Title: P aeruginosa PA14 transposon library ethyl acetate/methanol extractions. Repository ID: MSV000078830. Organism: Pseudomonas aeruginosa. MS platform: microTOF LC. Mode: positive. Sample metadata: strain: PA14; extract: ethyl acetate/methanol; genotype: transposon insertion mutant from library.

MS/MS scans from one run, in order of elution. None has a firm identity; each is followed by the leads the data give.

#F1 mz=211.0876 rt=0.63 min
[211.0869,625] C13H11N2O+ (precursor)
[197.0691,132]
[196.0639,382]
[183.1019,94]
[179.0611,127] C12H7N2+
[168.0671,1000]
[167.0605,54] C11H7N2+
[158.9877,61]
[155.0739,85]
[154.0675,61]
[139.1235,61]
[98.0614,83]
-> [M+H]+ of C13H10N2O; best candidate, uncertain: Pyocyanin, C[n+]1c2ccccc2nc2c([O-])cccc21. A better scan would help confirm this.
Chance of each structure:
  Pyocyanin, C[n+]1c2ccccc2nc2c([O-])cccc21 as [M+H]+ (0.64)
  C[n+]1c2ccccc2nc2cc(O)ccc21 as [M]+ (0.07)
  something else (0.29)

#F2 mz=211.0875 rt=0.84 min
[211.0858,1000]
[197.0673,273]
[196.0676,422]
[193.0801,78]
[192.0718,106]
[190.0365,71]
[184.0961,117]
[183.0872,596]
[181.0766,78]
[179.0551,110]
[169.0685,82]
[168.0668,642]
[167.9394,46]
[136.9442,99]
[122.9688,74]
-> Best ion formula, uncertain: C13H11N2O+. A better scan would help confirm this.

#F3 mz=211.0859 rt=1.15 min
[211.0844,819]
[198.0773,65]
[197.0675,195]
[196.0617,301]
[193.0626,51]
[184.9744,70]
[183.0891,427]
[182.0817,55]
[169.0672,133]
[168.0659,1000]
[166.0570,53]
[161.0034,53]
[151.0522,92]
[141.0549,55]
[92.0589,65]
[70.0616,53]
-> [M+H]+ of C13H10N2O, probably Pyocyanin, C[n+]1c2ccccc2nc2c([O-])cccc21.

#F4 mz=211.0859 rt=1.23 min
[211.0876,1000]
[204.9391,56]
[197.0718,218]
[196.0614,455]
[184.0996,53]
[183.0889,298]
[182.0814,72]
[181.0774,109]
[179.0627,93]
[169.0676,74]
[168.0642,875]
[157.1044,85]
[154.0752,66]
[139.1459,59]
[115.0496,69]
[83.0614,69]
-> Best ion formula, uncertain: C13H11N2O+. A better scan would help confirm this.

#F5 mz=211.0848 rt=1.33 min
[211.0865,723] C13H11N2O+ (precursor)
[197.0694,300] C12H9N2O+
[196.0599,108]
[193.0801,50]
[185.0696,48] C11H9N2O+
[183.0905,201] C12H11N2+
[182.0901,98]
[180.0658,48]
[179.0580,61]
[170.0505,65]
[169.0706,90]
[168.0676,1000]
[167.0559,50]
[166.0650,45] C12H8N+
[145.0725,50]
[138.1214,55]
[137.0486,46]
[70.0669,45]
-> [M+H]+ of C13H10N2O, probably Pyocyanin, C[n+]1c2ccccc2nc2c([O-])cccc21. Class: Diazanaphthalenes.
Chance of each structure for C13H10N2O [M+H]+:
  Pyocyanin, C[n+]1c2ccccc2nc2c([O-])cccc21 (0.85)
  something else (0.15)

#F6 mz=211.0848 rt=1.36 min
[211.0882,853] C13H11N2O+ (precursor)
[197.0686,375] C12H9N2O+
[196.0653,424]
[184.0968,149]
[183.0909,294] C12H11N2+
[174.9874,56]
[169.0690,154]
[168.0673,1000]
[166.0570,63]
[154.0675,41]
[142.0483,56]
[126.0413,48]
[87.1004,43]
[84.9565,54]
-> [M+H]+ of C13H10N2O, probably Pyocyanin, C[n+]1c2ccccc2nc2c([O-])cccc21. Class: Diazanaphthalenes.
Chance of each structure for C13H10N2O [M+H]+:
  Pyocyanin, C[n+]1c2ccccc2nc2c([O-])cccc21 (0.88)
  something else (0.12)

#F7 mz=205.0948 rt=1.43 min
[188.0677,263]
[170.0610,284] C11H8NO+
[159.0921,272] C10H11N2+ tryptophan immonium
[155.0580,109]
[147.0592,129]
[146.0602,818] C9H8NO+
[145.0743,102]
[144.0794,449] C10H10N+
[143.0716,530]
[142.0632,265] C10H8N+
[132.0788,159]
[130.0637,215] C9H8N+ indolylmethyl (quinolinium)
[119.0702,177]
[118.0646,1000] C8H8N+ from *c1c[nH]c2ccccc12
[117.0602,242]
[116.0461,100]
[115.0513,418] C4H7N2O2+
[91.0534,209] C7H7+
-> [M+H]+ of C11H12N2O2, probably Tryptophan, NC(Cc1c[nH]c2ccccc12)C(=O)O. Class: Indoles and derivatives.
Chance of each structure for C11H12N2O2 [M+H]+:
  Tryptophan, NC(Cc1c[nH]c2ccccc12)C(=O)O (0.71)
  something else (0.29)

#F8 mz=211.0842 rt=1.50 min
[211.0858,740] C13H11N2O+ (precursor)
[197.0694,184] C12H9N2O+
[196.0612,457]
[185.0870,32]
[184.0955,63]
[183.0907,307] C12H11N2+
[182.0823,158]
[181.0680,39]
[179.0633,40]
[169.0723,124]
[168.0670,1000]
[145.0802,32]
[138.1178,28]
[129.0499,25]
[128.0457,26]
[118.0544,32]
[93.0461,41] C5H5N2+
[79.0392,32]
-> [M+H]+ of C13H10N2O, probably Pyocyanin, C[n+]1c2ccccc2nc2c([O-])cccc21.
Chance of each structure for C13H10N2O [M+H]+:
  Pyocyanin, C[n+]1c2ccccc2nc2c([O-])cccc21 (0.89)
  something else (0.11)

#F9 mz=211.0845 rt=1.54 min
[211.0852,587] C13H11N2O+ (precursor)
[197.0679,198]
[196.0616,395]
[186.9386,26]
[185.0696,22]
[184.0934,27]
[183.0907,225] C12H11N2+
[182.0849,84]
[169.0707,96]
[168.0674,1000]
[164.9825,27]
[155.0579,23]
[144.0761,24]
[142.0709,26]
[117.0547,26]
[109.0586,24]
-> [M+H]+ of C13H10N2O, probably Pyocyanin, C[n+]1c2ccccc2nc2c([O-])cccc21. Class: Diazanaphthalenes.
Chance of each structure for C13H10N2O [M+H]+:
  Pyocyanin, C[n+]1c2ccccc2nc2c([O-])cccc21 (0.89)
  something else (0.11)

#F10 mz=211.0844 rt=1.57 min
[211.0853,828] C13H11N2O+ (precursor)
[197.0665,172]
[196.0626,352]
[193.0802,53]
[192.0663,21]
[184.0969,86]
[183.0917,195] C12H11N2+
[182.0855,59]
[170.0728,21]
[169.0739,84]
[168.0685,1000]
[130.0484,21]
[110.0728,21]
-> [M+H]+ of C13H10N2O, probably Pyocyanin, C[n+]1c2ccccc2nc2c([O-])cccc21.
Chance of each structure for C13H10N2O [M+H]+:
  Pyocyanin, C[n+]1c2ccccc2nc2c([O-])cccc21 (0.89)
  something else (0.11)

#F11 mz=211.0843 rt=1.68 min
[211.0856,1000] C13H11N2O+ (precursor)
[197.0639,149]
[196.0637,326]
[192.0718,26]
[185.1018,32]
[184.0949,66]
[183.0898,554] C12H11N2+
[182.0817,64]
[181.0766,37]
[172.0235,23]
[169.0696,135]
[168.0686,977]
[167.0605,23]
[158.9636,23]
[156.0836,26]
[142.9842,23]
[141.0579,28]
[70.0616,30]
-> [M+H]+ of C13H10N2O, probably Pyocyanin, C[n+]1c2ccccc2nc2c([O-])cccc21. Class: Diazanaphthalenes.
Chance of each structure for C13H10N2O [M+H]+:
  Pyocyanin, C[n+]1c2ccccc2nc2c([O-])cccc21 (0.90)
  something else (0.10)

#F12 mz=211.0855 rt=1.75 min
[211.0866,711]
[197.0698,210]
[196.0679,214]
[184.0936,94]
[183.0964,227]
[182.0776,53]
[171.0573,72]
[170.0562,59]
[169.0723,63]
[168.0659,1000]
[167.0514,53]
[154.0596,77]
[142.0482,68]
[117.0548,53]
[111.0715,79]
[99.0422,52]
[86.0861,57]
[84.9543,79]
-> Best ion formula, uncertain: C13H11N2O+. A better scan would help confirm this. Some main peaks are unassigned, so the spectrum may be mixed.

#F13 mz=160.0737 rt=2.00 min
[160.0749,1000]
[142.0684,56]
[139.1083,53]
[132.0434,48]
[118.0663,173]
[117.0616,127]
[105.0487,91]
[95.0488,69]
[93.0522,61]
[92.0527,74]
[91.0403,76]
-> Best ion formula, uncertain: C8H11NNaO+. A better scan would help confirm this.

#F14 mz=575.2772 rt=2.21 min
[471.2484,60]
[470.2440,81]
[429.2198,168]
[428.2113,736]
[411.1866,67]
[342.1794,92]
[331.1588,579]
[326.1888,70]
[314.1338,114]
[245.1259,553]
[234.1042,146] C15H12N3+
[230.1074,68]
[226.1209,150]
[217.1323,1000] C13H17N2O+
[216.0975,85] C8H14N3O4+
[198.1207,77]
[195.1121,69] C10H15N2O2+
[120.0795,250] C8H10N+
-> Likely NC(=O)CCC(NC(=O)C1CCCN1C(=O)C1CCCN1C(=O)C(N)Cc1ccccc1)C(=O)NC(CO)C(=O)O or a close isomer (C27H38N6O8, [M+H]+).
Chance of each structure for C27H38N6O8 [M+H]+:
  NC(=O)CCC(NC(=O)C1CCCN1C(=O)C1CCCN1C(=O)C(N)Cc1ccccc1)C(=O)NC(CO)C(=O)O (0.73)
  something else (0.27)

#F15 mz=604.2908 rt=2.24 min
[604.2924,131] C29H42N5O9+ (precursor)
[489.2341,633] C24H33N4O7+
[461.2362,124] C23H33N4O6+
[441.2348,218]
[360.1908,439]
[327.1756,172]
[326.1707,937]
[261.1237,1000] C14H17N2O3+
[245.1136,134] C10H17N2O5+
[234.1287,129]
[233.1268,577]
[229.1232,155] C15H17O2+
[228.1071,149]
[227.1041,736]
[197.1278,400] C10H17N2O2+
[169.1329,557] C9H17N2O+
[136.0750,612] C8H10NO+
[116.0709,145] C5H10NO2+
-> Likely beta-casochemotide-1, CC(C)C(NC(=O)C1CCCN1C(=O)C(N)Cc1ccc(O)cc1)C(=O)NC(CCC(=O)O)C(=O)N1CCCC1C(=O)O or a close isomer (C29H41N5O9, [M+H]+). Class: Polypeptides.
Chance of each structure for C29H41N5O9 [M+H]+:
  beta-casochemotide-1, CC(C)C(NC(=O)C1CCCN1C(=O)C(N)Cc1ccc(O)cc1)C(=O)NC(CCC(=O)O)C(=O)N1CCCC1C(=O)O (0.74)
  something else (0.26)
